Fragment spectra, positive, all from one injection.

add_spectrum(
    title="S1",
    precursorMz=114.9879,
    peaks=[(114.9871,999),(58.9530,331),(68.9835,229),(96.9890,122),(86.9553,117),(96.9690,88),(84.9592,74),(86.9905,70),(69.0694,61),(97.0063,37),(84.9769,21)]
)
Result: Likely inorganic or metal-containing ion. Observed at 337 s.

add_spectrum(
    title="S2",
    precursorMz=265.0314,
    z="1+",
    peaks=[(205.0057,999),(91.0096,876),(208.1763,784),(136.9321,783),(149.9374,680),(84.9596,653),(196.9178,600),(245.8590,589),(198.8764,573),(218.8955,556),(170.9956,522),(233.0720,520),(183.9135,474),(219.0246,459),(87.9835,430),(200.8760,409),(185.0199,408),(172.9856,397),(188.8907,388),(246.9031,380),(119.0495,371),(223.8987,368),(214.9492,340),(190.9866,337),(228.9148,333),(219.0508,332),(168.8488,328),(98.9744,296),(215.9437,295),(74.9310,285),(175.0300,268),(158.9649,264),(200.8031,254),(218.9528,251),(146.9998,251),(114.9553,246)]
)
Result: Likely inorganic or metal-containing ion. Observed at 339 s.

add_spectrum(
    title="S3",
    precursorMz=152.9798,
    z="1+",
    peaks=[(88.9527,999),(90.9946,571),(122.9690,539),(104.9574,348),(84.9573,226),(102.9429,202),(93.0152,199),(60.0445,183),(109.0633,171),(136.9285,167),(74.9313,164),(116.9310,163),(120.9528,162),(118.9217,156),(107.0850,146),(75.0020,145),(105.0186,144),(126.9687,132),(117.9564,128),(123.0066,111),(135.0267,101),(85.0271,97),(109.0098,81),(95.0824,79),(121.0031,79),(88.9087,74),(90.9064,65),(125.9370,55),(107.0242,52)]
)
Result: Likely inorganic or metal-containing ion. A better scan would help confirm this. Observed at 340 s.

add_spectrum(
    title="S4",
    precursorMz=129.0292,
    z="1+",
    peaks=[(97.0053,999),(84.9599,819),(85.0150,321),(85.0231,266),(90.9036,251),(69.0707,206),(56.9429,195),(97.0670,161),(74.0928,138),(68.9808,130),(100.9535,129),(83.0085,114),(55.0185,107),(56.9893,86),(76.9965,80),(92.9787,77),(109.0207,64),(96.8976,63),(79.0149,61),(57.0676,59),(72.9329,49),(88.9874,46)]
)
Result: Best ion formula, uncertain: C4H5N2O3+. A better scan would help confirm this. Some main peaks are unassigned, so the spectrum may be mixed. Observed at 341 s.

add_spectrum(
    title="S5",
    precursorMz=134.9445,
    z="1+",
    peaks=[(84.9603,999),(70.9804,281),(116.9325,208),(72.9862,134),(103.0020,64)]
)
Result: Likely inorganic or metal-containing ion. Observed at 342 s.

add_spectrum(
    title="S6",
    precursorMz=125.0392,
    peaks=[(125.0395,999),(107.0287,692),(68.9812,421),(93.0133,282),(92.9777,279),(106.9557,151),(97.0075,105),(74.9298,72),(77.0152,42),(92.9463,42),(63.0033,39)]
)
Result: Probably not a sample metabolite as such: aluminium adduct ion, AlC2H10O4+. Observed at 344 s.

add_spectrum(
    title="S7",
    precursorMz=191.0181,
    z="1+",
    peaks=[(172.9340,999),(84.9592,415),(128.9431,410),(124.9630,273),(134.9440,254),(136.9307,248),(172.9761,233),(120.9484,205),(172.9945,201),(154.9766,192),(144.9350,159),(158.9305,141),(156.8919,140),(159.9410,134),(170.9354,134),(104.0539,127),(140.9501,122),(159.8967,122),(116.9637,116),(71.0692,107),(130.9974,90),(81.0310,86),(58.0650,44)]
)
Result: Likely inorganic or metal-containing ion. Observed at 344 s.

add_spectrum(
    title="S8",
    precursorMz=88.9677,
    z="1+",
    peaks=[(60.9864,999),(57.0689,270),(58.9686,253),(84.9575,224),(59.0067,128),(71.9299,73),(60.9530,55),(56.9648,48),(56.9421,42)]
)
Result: Likely inorganic or metal-containing ion. Observed at 345 s.

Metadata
Sample origin: Mus musculus
Instrument: 6545 Q-TOF LC/MS
Sample metadata: extract: chloroform-methanol-water (1:3:1); health: ARDS; treatment: ARDS, engineered EVs (IL4); material: bronchoalveolar lavage fluid; latitude and longitude as deposited: 40.00 N, 83.02 W
Title: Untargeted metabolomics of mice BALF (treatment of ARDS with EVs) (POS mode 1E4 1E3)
Tags: BALF, Mouse, ARDS, lung inflammation, Extracellular vesicles
